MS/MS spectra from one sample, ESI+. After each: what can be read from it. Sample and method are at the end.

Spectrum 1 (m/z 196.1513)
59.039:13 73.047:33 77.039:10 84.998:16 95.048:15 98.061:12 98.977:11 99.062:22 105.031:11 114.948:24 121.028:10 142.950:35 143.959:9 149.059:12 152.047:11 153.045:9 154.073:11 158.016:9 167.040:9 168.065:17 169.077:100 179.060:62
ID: No confident match or formula. Observed at 369 s.

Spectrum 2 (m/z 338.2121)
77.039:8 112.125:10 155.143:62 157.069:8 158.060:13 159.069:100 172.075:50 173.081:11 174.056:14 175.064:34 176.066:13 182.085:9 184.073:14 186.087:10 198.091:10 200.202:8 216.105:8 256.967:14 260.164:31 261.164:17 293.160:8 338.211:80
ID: By mass alone: 155.143 C10H19O+, 77.039 C6H5+. Observed at 387 s.

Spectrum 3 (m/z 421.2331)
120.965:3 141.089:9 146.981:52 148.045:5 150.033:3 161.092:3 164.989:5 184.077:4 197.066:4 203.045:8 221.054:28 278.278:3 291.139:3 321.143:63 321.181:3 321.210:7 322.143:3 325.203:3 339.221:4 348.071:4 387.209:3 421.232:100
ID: [M+Na]+ of C18H39O7P; best candidate, uncertain: Tri(butoxyethyl)phosphate, CCCCOCCOP(=O)(OCCOCCCC)OCCOCCCC. Likely class: Organic phosphoric acids and derivatives. Observed at 414 s.
Assigned peaks: m/z 421.232 precursor; m/z 321.181 C15H30O5P+; m/z 321.143 C12H27NaO6P+; m/z 221.054 C6H15NaO5P+; m/z 146.981 C2H5NaO4P+
Candidates for C18H39O7P [M+Na]+, with the chance of each: Tri(butoxyethyl)phosphate, CCCCOCCOP(=O)(OCCOCCCC)OCCOCCCC (60%); other (40%)

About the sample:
Organism or sample type: Pseudomonas aeruginosa
MS platform: impact
Preparation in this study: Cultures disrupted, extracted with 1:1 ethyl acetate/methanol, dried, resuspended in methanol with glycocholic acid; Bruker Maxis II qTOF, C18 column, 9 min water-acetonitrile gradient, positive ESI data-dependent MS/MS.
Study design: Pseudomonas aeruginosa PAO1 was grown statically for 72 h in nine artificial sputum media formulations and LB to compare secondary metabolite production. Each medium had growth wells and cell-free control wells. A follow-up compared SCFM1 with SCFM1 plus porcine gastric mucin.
This injection: time: 72 h; strain: PAO1; porcine gastric mucin % w/v: 1; medium: Cordwell artificial sputum medium; setting: static 24-well plate, 37 C
Project: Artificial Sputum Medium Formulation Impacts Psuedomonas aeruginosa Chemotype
Keywords: artificial sputum medium, ASM, Biofilm
Accession: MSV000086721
